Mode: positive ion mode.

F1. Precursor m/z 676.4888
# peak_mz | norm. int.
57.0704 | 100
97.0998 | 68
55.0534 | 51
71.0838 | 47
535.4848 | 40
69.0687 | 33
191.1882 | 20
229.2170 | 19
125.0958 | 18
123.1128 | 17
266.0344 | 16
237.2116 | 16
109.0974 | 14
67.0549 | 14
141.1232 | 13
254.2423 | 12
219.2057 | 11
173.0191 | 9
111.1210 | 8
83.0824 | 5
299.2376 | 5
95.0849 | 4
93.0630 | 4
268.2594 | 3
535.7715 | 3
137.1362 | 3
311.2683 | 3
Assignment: Ion formula probably C36H71NO8P+. A better scan would help confirm this. (p = 0.80). tR 28.0 min.
Peaks:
- 535.4848 = C31H68O4P+
- 299.2376 = C21H31O+
- 229.2170 = C14H29O2+
- 173.0191 = C3H10O6P+
- 125.0958 = C8H13O+
- 97.0998 = C7H13+
- 95.0849 = C7H11+
- 71.0838 = C5H11+
- 69.0687 = C5H9+
- 67.0549 = C5H7+
- 57.0704 = C4H9+
- 55.0534 = C4H7+

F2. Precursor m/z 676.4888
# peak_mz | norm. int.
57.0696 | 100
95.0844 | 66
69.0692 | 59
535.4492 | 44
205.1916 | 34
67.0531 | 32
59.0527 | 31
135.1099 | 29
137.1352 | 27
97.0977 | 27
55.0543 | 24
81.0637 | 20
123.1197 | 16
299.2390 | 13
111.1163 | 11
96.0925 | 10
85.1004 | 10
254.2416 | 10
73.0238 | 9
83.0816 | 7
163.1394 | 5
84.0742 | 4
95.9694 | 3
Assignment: Ion formula probably C36H71NO8P+. (p = 0.84). tR 27.8 min.
Peaks:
- 535.4492 = C30H64O5P+
- 299.2390 = C21H31O+
- 111.1163 = C8H15+
- 95.0844 = C7H11+
- 85.1004 = C6H13+
- 69.0692 = C5H9+
- 67.0531 = C5H7+
- 57.0696 = C4H9+
- 55.0543 = C4H7+

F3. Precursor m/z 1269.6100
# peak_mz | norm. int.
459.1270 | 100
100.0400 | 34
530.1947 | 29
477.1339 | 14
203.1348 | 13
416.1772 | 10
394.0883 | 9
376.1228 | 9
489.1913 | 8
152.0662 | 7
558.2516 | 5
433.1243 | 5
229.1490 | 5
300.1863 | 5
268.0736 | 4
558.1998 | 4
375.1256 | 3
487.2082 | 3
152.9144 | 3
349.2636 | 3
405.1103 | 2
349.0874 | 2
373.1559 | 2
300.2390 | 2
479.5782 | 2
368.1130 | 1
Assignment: Ion formula probably C62H85N12O17+. Class: Peptidomimetics. (p = 0.60). tR 27.9 min.
Structure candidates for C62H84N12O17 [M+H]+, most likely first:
- Actinomycin X2, Cc1c2oc3c(C)ccc(C(=O)NC4C(=O)NC(C(C)C)C(=O)N5CCCC5C(=O)N(C)CC(=O)N(C)C(C(C)C)C(=O)OC4C)c3nc-2c(C(=O)NC2C(=O)NC(C(C)C)C(=O)N3CC(=O)CC3C(=O)N(C)CC(=O)N(C)C(C(C)C)C(=O)OC2C)c(N)c1=O (0.49)
- Actinomycin Z4, Cc1c2oc3c(C)ccc(C(=O)NC4C(=O)NC(C(C)C)C(=O)N5C(C)CCC5C(=O)N(C)CC(=O)N(C)C(C(C)C)C(=O)OC4C)c3nc-2c(C(=O)NC2C(=O)NC(C(C)C)C(=O)N3C(C)C(=O)CC3C(=O)N(C)CC(=O)N(C)C(C)C(=O)OC2C)c(N)c1=O (0.07)
- RSP 01, Cc1c2oc3c(C)ccc(C(=O)NC4C(=O)NC(C(C)C)C(=O)N5CCCC5C(=O)N(C)CC(=O)N(C)C(C(C)C)C(=O)OC4C)c3nc-2c(C(=O)NC2C(=O)NC(C(C)C)C(=O)N3C(=O)CCC3C(=O)N(C)CC(=O)N(C)C(C(C)C)C(=O)OC2C)c(N)c1=O (0.04)
- something else (0.40)
Peaks:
- 100.0400 = C4H6NO2+

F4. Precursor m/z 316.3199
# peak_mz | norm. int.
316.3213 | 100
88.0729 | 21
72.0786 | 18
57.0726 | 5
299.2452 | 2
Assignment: Ion formula probably C19H42NO2+. tR 28.0 min.

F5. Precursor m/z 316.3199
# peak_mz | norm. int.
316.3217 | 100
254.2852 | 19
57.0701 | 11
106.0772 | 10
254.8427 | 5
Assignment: Ion C19H42NO2+, likely [M+H]+ of C19H41NO2; structure open. A better scan would help confirm this. (p = 0.83). tR 27.8 min.
Structure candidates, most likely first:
- 2-[2-hydroxyethyl(pentadecyl)amino]ethanol, CCCCCCCCCCCCCCCN(CCO)CCO as [M+H]+ (0.21)
- FA 19:0, CCCCCCCCCCCCCCCCCCC(=O)O as [M+NH4]+ (0.05)
- Methyl stearate, CCCCCCCCCCCCCCCCCC(=O)OC as [M+NH4]+ (0.04)
- something else (0.70)
Peaks:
- 316.3217 = C19H42NO2+ precursor
- 254.2852 = C17H36N+
- 57.0701 = C4H9+

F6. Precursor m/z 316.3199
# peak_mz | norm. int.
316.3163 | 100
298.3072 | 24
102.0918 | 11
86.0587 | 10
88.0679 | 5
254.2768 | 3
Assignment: Mass differences fit H2O to 298.3072. Ranked ion formulas (unconfirmed): C19H42NO2+ (73% of fragment height). If right, neutral C19H41NO2, [M+H]+. Under C19H42NO2+: fragments: 298.3072 C19H40NO+, 102.0918 C5H12NO+, 86.0587 C4H8NO+. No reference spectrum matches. tR 28.0 min.

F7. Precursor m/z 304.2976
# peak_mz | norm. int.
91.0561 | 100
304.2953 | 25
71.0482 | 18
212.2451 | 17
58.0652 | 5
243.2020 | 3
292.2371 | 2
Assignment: Composition C21H38N+; not identified further. A better scan would help confirm this. Some main peaks are unassigned, so the spectrum may be mixed. tR 27.7 min.

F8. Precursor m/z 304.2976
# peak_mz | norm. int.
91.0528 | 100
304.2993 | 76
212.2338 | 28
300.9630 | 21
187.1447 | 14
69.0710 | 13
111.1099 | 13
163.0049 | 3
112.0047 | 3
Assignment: Ion formula probably C21H38N+. (p = 0.69). tR 28.0 min.
Peaks:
- 304.2993 = C21H38N+ precursor
- 91.0528 = C7H7+
- 69.0710 = C5H9+

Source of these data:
Organism: Nocardia sp.
Acquired on: 6530A Q-TOF LC/MS
Study design: Extracts of environmental Streptomyces and Nocardia actinobacterial isolates from Mexico were profiled by LC-MS/MS for natural products discovery. The design is a survey of isolates without treatment groups.
Run details: strain: CC216A; latitude and longitude as deposited: 26.59 N, 102.03 W
Project: Mexican Actinobacterial Isolates
Repository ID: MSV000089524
